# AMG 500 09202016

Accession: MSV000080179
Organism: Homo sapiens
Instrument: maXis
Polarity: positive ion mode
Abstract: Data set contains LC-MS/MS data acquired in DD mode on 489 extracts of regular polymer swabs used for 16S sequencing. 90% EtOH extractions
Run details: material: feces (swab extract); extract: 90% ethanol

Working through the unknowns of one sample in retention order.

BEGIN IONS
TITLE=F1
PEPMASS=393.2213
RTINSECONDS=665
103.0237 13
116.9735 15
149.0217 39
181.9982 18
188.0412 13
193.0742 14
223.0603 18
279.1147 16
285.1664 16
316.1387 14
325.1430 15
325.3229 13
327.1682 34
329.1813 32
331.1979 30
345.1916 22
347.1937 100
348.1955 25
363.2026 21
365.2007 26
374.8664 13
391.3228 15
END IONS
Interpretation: No formula scored well. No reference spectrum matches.

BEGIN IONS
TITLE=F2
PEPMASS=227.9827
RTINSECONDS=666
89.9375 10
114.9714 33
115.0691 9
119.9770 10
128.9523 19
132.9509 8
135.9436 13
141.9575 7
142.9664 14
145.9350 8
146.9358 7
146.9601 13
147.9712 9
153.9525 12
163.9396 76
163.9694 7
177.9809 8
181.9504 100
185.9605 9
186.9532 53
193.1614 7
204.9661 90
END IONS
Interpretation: Likely inorganic or metal-containing ion. Confidence 0.80.

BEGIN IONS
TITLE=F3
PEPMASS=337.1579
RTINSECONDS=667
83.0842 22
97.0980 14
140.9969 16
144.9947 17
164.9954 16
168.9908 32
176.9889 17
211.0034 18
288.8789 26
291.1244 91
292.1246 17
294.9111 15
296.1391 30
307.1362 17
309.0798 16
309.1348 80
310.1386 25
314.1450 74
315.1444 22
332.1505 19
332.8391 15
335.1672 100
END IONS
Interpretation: Small ions: 83.0842 C6H11+. No formula scored well. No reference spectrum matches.
